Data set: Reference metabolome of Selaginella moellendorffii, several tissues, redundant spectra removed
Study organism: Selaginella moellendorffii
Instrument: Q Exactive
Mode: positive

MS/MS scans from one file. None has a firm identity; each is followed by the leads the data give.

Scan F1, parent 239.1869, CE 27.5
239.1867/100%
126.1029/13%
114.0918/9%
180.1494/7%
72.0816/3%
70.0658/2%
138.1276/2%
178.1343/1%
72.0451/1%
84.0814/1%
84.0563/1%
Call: Main product ions: 180.1494 C10H18N3+, 126.1029 C6H12N3+, 114.0918 C6H12NO+. C12H23N4O+; most likely C12H22N4O as [M+H]+. No structure assigned.

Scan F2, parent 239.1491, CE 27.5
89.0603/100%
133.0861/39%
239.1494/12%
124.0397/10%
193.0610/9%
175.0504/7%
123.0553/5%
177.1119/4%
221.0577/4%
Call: Main product ions: 133.0861 C6H13O3+, 89.0603 C4H9O2+. [M+H]+ of C10H22O6, probably pentaethylene glycol, OCCOCCOCCOCCOCCO. Class: Organooxygen compounds.
Chance of each structure for C10H22O6 [M+H]+: 0.88 pentaethylene glycol, OCCOCCOCCOCCOCCO; 0.12 other

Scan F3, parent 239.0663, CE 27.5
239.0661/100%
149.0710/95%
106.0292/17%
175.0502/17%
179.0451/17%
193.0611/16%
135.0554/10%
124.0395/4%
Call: Neutral losses: CH2O2 to 193.0611, C2H4O2 to 179.0451, CH2O2 + H2O to 175.0502. Fragment formulas: 179.0451 C8H7N2O3+, 175.0502 C9H7N2O2+, 149.0710 C8H9N2O+, 106.0292 C6H4NO+. [M+H]+ of C10H10N2O5, probably 2-(pyridine-3-carbonylamino)butanedioic acid, O=C(O)CC(NC(=O)c1cccnc1)C(=O)O. Class: Carboxylic acids and derivatives.
Chance of each structure for C10H10N2O5 [M+H]+: 0.71 2-(pyridine-3-carbonylamino)butanedioic acid, O=C(O)CC(NC(=O)c1cccnc1)C(=O)O; 0.29 other

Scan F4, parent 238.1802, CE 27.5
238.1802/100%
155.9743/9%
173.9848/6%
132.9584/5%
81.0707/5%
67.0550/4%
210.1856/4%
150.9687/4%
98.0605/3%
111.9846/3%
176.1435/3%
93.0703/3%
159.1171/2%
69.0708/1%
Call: Neutral losses: CO to 210.1856. Fragment formulas: 210.1856 C13H24NO+, 98.0605 C5H8NO+, 81.0707 C6H9+, 67.0550 C5H7+. Ion formula probably C14H24NO2+.

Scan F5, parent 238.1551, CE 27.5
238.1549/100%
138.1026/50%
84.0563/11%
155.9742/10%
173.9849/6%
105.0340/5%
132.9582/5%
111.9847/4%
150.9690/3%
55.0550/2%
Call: Fragments: 138.1026 C7H12N3+, 84.0563 C3H6N3+. Ion formula probably C12H20N3O2+.

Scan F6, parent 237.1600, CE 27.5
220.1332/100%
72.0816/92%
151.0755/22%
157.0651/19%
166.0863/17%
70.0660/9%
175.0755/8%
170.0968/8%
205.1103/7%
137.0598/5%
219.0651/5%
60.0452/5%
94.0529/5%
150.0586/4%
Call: Neutral losses: NH3 to 220.1332. Peaks explained: 220.1332 C13H18NO2+, 151.0755 C9H11O2+, 72.0816 C4H10N+. C13H21N2O2+; most likely C13H20N2O2 as [M+H]+. No structure assigned.

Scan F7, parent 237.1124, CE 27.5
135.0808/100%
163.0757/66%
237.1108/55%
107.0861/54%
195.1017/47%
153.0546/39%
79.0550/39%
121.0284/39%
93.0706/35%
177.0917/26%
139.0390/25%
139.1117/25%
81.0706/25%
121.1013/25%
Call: Neutral losses: C2H2O to 195.1017, C2H4O2 to 177.0917. Candidate ion formulas, none certain: C13H17O4+ 0.74. Top candidate: [M+H]+ of C13H16O4. If C13H17O4+: fragment formulas: 195.1017 C11H15O3+, 163.0757 C10H11O2+, 135.0808 C9H11O+, 107.0861 C8H11+. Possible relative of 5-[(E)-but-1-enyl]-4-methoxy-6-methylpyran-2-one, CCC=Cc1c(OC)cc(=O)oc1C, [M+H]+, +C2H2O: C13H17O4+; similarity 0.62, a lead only.

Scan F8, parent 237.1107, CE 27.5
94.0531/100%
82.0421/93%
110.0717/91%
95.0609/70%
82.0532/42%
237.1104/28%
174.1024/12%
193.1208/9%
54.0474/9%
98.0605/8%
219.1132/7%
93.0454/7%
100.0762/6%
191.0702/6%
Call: Small ions: 174.1024 C10H12N3+, 110.0717 C5H8N3+, 95.0609 C5H7N2+. Possible markers: 110.0717 (histidine immonium).

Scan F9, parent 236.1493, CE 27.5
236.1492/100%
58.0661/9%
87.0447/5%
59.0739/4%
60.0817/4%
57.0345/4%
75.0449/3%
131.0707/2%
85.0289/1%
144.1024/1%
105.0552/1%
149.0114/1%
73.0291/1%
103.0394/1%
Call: Assigned ions: 87.0447 C4H7O2+, 58.0661 C3H8N+. [M+H]+ of C10H21NO5, probably C[N+](C)(C)C(CCOCC(O)CO)C(=O)[O-]. Class: Carboxylic acids and derivatives.
Chance of each structure for C10H21NO5 [M+H]+: 0.76 C[N+](C)(C)C(CCOCC(O)CO)C(=O)[O-]; 0.24 other

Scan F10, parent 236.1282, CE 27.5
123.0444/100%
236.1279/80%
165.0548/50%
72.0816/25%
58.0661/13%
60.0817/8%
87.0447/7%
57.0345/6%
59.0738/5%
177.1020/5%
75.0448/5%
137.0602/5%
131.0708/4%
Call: Assigned ions: 165.0548 C9H9O3+, 123.0444 C7H7O2+, 72.0816 C4H10N+. C13H18NO3+; most likely C13H17NO3 as [M+H]+. No structure assigned.
Chance of each structure for C13H17NO3 [M+H]+: 0.16 3-(3,4-dihydroxyphenyl)-1-pyrrolidin-1-ylpropan-1-one, O=C(CCc1ccc(O)c(O)c1)N1CCCC1; 0.04 3-(4-hydroxyphenyl)-2-pyrrolidin-1-ylpropanoic acid, O=C(O)C(Cc1ccc(O)cc1)N1CCCC1; 0.80 other

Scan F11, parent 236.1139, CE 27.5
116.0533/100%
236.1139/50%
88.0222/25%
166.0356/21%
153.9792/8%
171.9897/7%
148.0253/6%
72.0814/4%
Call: Candidate ion formulas, none certain: C10H22NOS2+ 0.81. Top candidate: [M+H]+ of C10H21NOS2. If C10H22NOS2+: peaks explained: 166.0356 C5H12NOS2+, 116.0533 C5H10NS+, 88.0222 C3H6NS+.

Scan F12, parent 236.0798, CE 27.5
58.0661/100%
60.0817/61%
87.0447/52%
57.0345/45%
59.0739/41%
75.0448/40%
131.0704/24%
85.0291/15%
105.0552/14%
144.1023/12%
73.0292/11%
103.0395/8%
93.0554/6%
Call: Small ions: 131.0704 C6H11O3+, 87.0447 C4H7O2+, 85.0291 C4H5O2+. Possible markers: 85.0291 (the acylcarnitine marker).

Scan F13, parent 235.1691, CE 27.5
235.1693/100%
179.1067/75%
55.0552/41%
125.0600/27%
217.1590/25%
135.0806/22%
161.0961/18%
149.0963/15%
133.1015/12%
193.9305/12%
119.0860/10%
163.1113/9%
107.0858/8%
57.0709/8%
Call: Neutral losses: H2O to 217.1590, C4H8 to 179.1067. Fragments: 179.1067 C11H15O2+, 55.0552 C4H7+. C15H23O2+; most likely C15H22O2 as [M+H]+. No structure assigned.

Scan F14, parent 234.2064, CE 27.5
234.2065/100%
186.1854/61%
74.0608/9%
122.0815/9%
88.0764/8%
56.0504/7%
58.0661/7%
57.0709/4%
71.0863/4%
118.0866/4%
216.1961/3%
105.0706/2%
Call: Fragments: 186.1854 C11H24NO+, 74.0608 C3H8NO+. Tentatively N,N-bis(2-hydroxyethyl)octan-1-amine oxide, CCCCCCCC[N+]([O-])(CCO)CCO (C12H27NO3, [M+H]+). Class: Organonitrogen compounds.
Chance of each structure for C12H27NO3 [M+H]+: 0.53 N,N-bis(2-hydroxyethyl)octan-1-amine oxide, CCCCCCCC[N+]([O-])(CCO)CCO; 0.03 CCCCC(CC)C[N+]([O-])(CCO)CCO (in silico); 0.44 other

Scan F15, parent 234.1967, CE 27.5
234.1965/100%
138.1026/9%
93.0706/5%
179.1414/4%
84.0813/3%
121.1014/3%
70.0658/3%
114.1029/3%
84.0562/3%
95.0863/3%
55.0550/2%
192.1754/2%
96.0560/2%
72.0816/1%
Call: Main product ions: 138.1026 C7H12N3+, 121.1014 C9H13+, 93.0706 C7H9+, 84.0813 C5H10N+. Ion formula probably C14H24N3+.

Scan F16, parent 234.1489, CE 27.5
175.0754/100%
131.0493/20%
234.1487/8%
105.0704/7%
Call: Neutral losses: C3H9N to 175.0754. Main product ions: 175.0754 C11H11O2+, 131.0493 C9H7O+. Tentatively Cinnamoylcholine, C[N+](C)(C)CCOC(=O)C=Cc1ccccc1 (C14H20NO2, [M]+).
Chance of each structure for C14H20NO2 [M]+: 0.60 Cinnamoylcholine, C[N+](C)(C)CCOC(=O)C=Cc1ccccc1; 0.40 other

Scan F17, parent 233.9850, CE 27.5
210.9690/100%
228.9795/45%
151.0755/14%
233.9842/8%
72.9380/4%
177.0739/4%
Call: Reads as inorganic or metal-containing ion.

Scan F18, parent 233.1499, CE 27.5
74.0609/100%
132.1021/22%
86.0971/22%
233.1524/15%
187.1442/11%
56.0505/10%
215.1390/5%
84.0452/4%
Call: Neutral losses: CH2O2 to 187.1442. Assigned ions: 132.1021 C6H14NO2+, 86.0971 C5H12N+, 74.0609 C3H8NO+. C10H21N2O4+; most likely C10H20N2O4 as [M+H]+. No structure assigned. Class: Carboxylic acids and derivatives.
Chance of each structure for C10H20N2O4 [M+H]+: 0.30 Threonylleucine, CC(C)CC(NC(=O)C(N)C(C)O)C(=O)O; 0.10 Thr-Ile, CCC(C)C(NC(=O)C(N)C(C)O)C(=O)O; 0.60 other

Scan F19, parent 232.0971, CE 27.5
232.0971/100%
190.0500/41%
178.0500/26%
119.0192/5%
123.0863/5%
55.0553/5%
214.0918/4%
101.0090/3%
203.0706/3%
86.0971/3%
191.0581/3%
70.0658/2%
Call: Neutral losses: C3H6 to 190.0500. Ion formula probably C13H14NO3+. This spectrum alone may not be enough to confirm it.

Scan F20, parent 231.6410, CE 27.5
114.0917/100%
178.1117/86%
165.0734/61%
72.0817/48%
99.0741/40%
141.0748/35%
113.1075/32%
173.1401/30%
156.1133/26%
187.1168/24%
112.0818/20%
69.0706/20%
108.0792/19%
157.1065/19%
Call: Not annotated.

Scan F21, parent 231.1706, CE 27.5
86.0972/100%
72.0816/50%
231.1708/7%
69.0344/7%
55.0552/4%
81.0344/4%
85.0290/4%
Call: Fragments: 86.0972 C5H12N+, 72.0816 C4H10N+. [M+H]+ of C11H22N2O3; a weak lead is ValylIsoleucine, CCC(C)C(NC(=O)C(N)C(C)C)C(=O)O or something close to it. Class: Carboxylic acids and derivatives.

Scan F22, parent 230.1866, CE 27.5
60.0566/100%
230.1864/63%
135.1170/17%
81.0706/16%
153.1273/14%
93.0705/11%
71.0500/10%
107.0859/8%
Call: Peaks explained: 153.1273 C10H17O+, 135.1170 C10H15+, 81.0706 C6H9+. C11H24N3O2+; most likely C11H23N3O2 as [M+H]+. No structure assigned.

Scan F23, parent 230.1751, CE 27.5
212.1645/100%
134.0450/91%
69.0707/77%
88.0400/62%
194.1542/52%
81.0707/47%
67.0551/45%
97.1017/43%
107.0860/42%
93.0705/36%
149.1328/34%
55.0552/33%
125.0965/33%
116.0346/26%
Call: Neutral losses: H2O to 212.1645, 2 H2O to 194.1542. Fragments: 212.1645 C12H22NO2+, 88.0400 C3H6NO2+, 69.0707 C5H9+. C12H24NO3+; most likely C12H23NO3 as [M+H]+. No structure assigned.

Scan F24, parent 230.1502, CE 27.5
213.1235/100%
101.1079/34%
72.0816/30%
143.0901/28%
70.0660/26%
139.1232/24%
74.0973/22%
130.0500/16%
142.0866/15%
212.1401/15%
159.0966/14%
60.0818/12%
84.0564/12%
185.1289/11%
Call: Neutral losses: NH3 to 213.1235, H2O to 212.1401, CH3NO to 185.1289, C5H7NO3 to 101.1079. Candidate ion formulas, none certain: C10H20N3O3+ 0.92. Top candidate: [M+H]+ of C10H19N3O3. If C10H20N3O3+: fragments: 213.1235 C10H17N2O3+, 101.1079 C5H13N2+, 72.0816 C4H10N+.

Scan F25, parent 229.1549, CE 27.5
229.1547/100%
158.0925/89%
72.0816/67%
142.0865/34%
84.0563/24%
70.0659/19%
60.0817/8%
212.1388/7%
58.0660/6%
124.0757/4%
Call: Ion formula probably C11H21N2O3+. This spectrum alone may not be enough to confirm it.
Chance of each structure for C11H20N2O3 [M]+: 0.49 Tmap, CC(C(=O)N1CCCC1C(=O)[O-])[N+](C)(C)C; 0.51 other

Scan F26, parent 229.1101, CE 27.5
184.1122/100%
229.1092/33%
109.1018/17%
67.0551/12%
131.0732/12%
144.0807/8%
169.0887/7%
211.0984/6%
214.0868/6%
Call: Small ions: 144.0807 C10H10N+, 109.1018 C8H13+. Candidate ion formulas, none certain: C10H18N2O2P+ 0.17.

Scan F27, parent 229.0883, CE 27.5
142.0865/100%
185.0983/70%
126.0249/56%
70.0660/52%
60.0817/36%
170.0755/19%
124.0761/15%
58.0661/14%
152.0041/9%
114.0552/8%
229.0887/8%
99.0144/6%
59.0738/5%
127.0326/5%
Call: Neutral losses: CO2 to 185.0983.

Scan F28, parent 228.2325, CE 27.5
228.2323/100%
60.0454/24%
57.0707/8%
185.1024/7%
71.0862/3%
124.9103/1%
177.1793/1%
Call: Ion formula probably C14H30NO+. This spectrum alone may not be enough to confirm it.
Chance of each structure for C14H29NO [M+H]+: 0.34 N-dodecylacetamide, CCCCCCCCCCCCNC(C)=O; 0.66 other

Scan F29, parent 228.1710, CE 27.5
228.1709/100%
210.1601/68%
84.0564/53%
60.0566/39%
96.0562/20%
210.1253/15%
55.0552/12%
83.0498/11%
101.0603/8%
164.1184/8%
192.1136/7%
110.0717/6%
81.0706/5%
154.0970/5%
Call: Neutral losses: H2O to 210.1601. Main product ions: 210.1601 C11H20N3O+, 84.0564 C3H6N3+. Ion formula probably C11H22N3O2+.
